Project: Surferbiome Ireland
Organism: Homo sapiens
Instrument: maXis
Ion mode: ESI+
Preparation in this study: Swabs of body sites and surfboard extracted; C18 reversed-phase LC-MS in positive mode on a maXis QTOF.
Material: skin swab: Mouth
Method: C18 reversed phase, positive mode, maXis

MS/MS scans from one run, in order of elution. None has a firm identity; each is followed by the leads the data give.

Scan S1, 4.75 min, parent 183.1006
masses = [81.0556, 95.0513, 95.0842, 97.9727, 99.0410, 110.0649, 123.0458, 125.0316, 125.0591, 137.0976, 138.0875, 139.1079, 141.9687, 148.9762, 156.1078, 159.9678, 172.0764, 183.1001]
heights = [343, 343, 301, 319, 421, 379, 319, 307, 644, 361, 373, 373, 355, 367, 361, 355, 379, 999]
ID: Unknown.

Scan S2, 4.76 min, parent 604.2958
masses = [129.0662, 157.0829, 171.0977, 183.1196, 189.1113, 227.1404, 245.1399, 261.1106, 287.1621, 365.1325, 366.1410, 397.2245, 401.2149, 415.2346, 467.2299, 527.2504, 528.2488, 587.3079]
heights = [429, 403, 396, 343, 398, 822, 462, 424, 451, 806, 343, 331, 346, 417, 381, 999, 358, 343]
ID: Ion formula probably C28H46NO13+. This ion alone may not settle the call.
Peaks:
- 189.1113: C9H17O4+
- 245.1399: C12H21O5+
- 261.1106: C15H17O4+
- 365.1325: C14H23NO10+•
- 366.1410: C14H24NO10+
- 397.2245: C21H33O7+
- 401.2149: C20H33O8+
- 415.2346: C21H35O8+
- 527.2504: C26H39O11+ loss of C2H7NO2

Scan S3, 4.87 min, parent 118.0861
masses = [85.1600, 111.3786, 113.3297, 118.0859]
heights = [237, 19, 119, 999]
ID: Ion formula probably C5H12NO2+. This scan alone may not settle the call.

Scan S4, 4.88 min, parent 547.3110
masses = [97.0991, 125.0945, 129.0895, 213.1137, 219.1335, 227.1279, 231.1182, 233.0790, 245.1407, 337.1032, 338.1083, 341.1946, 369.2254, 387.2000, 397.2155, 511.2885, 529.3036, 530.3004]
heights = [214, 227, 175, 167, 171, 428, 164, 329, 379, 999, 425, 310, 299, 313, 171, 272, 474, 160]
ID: Neutral losses: 2 H2O to 511.2885.

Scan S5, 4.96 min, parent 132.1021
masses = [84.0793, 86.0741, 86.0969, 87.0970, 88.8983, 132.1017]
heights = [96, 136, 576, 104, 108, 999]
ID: Tentatively Leucine, CC(C)CC(N)C(=O)O or a related isomer (C6H13NO2, [M+H]+). This scan alone may not settle the call.
Peaks:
- 86.0969: C5H12N+ loss of CH2O2
- 132.1017: precursor
Possible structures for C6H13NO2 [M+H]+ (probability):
- Leucine, CC(C)CC(N)C(=O)O, p=0.52
- Isoleucine, CCC(C)C(N)C(=O)O, p=0.08
- something else, p=0.40

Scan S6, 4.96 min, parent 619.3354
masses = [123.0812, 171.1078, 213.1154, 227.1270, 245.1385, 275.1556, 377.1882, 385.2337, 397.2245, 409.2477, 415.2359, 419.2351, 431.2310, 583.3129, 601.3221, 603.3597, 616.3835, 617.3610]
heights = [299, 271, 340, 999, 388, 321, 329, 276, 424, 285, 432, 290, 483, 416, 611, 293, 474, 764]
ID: Neutral losses: H2O to 601.3221, 2 H2O to 583.3129. Small ions: 123.0812 C8H11O+.

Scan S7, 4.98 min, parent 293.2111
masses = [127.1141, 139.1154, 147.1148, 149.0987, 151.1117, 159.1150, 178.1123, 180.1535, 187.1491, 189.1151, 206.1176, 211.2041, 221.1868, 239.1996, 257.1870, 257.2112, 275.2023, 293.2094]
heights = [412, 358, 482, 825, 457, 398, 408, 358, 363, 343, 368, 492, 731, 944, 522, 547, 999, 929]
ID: Ion formula probably C18H29O3+. Much of the strong signal is not assigned to this ion.

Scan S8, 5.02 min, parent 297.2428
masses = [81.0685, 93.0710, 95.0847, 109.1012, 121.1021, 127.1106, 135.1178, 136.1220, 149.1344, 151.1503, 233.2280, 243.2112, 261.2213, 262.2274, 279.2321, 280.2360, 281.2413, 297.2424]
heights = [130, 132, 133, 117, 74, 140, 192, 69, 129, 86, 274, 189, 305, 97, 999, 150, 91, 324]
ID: Composition C18H33O3+; not identified further. This scan alone may not settle the call.
Peaks:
- 95.0847: C7H11+
- 109.1012: C8H13+
- 121.1021: C9H13+
- 135.1178: C10H15+
- 243.2112: C18H27+ loss of 3 H2O
- 261.2213: C18H29O+ loss of 2 H2O
- 279.2321: C18H31O2+ loss of H2O
- 297.2424: precursor

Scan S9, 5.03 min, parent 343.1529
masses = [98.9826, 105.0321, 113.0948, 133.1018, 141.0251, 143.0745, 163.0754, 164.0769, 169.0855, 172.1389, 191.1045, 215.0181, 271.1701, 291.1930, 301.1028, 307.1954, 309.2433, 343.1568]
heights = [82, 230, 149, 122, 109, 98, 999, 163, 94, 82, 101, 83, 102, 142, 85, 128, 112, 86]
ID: Tentatively Di(propylene glycol) dibenzoate, CC(COCC(C)OC(=O)c1ccccc1)OC(=O)c1ccccc1 or a related isomer (C20H22O5, [M+H]+).
Peaks:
- 133.1018: C10H13+
- 163.0754: C10H11O2+
- 169.0855: C9H13O3+
- 271.1701: C18H23O2+ loss of C2O3
- 343.1568: precursor
Possible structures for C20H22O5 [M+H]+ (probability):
- Di(propylene glycol) dibenzoate, CC(COCC(C)OC(=O)c1ccccc1)OC(=O)c1ccccc1, p=0.31
- something else, p=0.69

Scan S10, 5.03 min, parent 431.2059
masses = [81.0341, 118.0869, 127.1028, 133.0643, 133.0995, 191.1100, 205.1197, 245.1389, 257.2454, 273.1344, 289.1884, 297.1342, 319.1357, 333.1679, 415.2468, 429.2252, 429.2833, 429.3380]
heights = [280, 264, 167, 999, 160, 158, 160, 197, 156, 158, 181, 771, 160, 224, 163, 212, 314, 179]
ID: Ion formula probably C24H31O7+. This scan alone may not settle the call.

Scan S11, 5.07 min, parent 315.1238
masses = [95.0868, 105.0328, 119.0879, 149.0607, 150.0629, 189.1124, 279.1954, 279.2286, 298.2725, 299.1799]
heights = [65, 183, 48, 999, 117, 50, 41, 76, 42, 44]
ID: Ion C18H19O5+, likely [M+H]+ of C18H18O5; structure open.
Peaks:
- 105.0328: C7H5O+
- 149.0607: C9H9O2+
Possible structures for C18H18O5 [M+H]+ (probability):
- Diethylene glycol dibenzoate, O=C(OCCOCCOC(=O)c1ccccc1)c1ccccc1, p=0.30
- something else, p=0.70

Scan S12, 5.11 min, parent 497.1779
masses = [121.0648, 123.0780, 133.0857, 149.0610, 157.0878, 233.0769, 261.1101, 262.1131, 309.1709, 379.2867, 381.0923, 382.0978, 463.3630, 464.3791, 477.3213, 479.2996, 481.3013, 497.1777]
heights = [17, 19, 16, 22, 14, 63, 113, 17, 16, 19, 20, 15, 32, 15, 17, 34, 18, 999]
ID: Ion formula probably C25H30NaO9+. This ion alone may not settle the call.

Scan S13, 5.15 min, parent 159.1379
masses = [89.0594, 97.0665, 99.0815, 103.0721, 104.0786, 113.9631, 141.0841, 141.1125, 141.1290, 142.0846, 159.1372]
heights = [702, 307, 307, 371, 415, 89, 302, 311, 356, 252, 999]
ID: Ion C9H19O2+, likely [M+H]+ of C9H18O2; structure open.

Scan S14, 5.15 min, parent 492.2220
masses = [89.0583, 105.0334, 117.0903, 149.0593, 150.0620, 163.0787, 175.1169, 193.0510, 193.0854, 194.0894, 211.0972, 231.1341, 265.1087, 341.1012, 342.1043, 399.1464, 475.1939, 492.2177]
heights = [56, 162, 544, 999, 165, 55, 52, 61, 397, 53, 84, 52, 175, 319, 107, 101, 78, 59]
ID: No annotation.

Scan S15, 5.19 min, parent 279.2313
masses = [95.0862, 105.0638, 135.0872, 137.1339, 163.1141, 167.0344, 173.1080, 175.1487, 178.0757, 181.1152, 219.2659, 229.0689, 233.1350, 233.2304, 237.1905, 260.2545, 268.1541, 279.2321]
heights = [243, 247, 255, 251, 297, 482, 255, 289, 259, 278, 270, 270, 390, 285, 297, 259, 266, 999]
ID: Ion formula probably C18H31O2+. This scan alone may not settle the call. Much of the strong signal is not assigned to this ion.
